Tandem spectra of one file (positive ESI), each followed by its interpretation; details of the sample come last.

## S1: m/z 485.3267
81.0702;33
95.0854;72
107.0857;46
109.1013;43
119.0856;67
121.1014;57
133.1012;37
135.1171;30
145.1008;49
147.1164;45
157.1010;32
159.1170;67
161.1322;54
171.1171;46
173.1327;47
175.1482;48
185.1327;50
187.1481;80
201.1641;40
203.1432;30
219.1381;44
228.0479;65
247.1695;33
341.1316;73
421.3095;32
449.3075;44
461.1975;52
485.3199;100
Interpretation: Precursor loses CH2O2 + H2O to 421.3095. By mass alone: 173.1327 C13H17+, 171.1171 C13H15+, 161.1322 C12H17+, 159.1170 C12H15+, 157.1010 C12H13+, 147.1164 C11H15+, 145.1008 C11H13+, 135.1171 C10H15+, 133.1012 C10H13+, 121.1014 C9H13+, 119.0856 C9H11+, 109.1013 C8H13+, 107.0857 C8H11+, 95.0854 C7H11+, 81.0702 C6H9+. Retention 288 s.

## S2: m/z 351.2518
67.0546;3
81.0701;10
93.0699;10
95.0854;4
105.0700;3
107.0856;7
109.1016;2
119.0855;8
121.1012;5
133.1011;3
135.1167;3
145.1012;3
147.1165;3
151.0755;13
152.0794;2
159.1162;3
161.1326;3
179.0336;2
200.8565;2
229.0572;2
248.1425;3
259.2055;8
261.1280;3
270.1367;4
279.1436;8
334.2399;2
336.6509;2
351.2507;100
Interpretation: By mass alone: 161.1326 C12H17+, 159.1162 C12H15+, 147.1165 C11H15+, 145.1012 C11H13+, 135.1167 C10H15+, 133.1011 C10H13+, 121.1012 C9H13+, 119.0855 C9H11+, 109.1016 C8H13+, 107.0856 C8H11+, 105.0700 C8H9+, 95.0854 C7H11+, 93.0699 C7H9+, 81.0701 C6H9+, 67.0546 C5H7+. Candidate ion formulas, none certain: C21H35O4+ 0.40. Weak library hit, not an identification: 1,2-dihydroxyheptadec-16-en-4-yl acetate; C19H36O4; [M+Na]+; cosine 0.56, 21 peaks. Retention 294 s.

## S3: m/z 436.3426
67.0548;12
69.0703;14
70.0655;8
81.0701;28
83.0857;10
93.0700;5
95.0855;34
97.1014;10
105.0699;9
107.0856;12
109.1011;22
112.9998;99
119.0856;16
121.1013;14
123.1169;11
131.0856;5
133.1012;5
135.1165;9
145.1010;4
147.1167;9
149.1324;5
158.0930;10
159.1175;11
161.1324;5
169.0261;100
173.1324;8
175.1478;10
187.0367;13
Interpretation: Tentative composition C26H46NO4+. Retention 300 s.

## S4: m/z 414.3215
67.0545;5 C5H7+
69.0703;12 C5H9+
79.0545;4 C6H7+
81.0700;15 C6H9+
83.0857;6 C6H11+
93.0700;15 C7H9+
95.0857;19 C7H11+
97.1013;4 C7H13+
107.0854;13 C8H11+
109.1013;18 C8H13+
119.0858;19 C9H11+
121.0646;10 C8H9O+
121.1012;10 C9H13+
123.1167;5 C9H15+
133.0649;100 C9H9O+
133.1013;12 C10H13+
135.0800;4 C9H11O+
135.1165;11 C10H15+
145.1010;4 C11H13+
147.1168;5 C11H15+
151.0753;5 C9H11O2+
151.1119;5 C10H15O+
159.1175;4 C12H15+
161.1324;11 C12H17+
277.2163;21
351.2531;40 C21H35O4+
352.2547;12
397.3107;5
Interpretation: Tentative composition C23H44NO5+. A better scan would help confirm this. Estimated probability 0.78. Retention 306 s.

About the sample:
Species: Mus musculus
MS platform: Q Exactive
Study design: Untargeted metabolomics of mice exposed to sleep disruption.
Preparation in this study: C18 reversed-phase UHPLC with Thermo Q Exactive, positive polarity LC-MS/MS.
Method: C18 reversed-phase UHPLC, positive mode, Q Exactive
Treatment: sleep disruption (group not specified)
Strain: C57BL/6N
Project: ONR MouseStudy
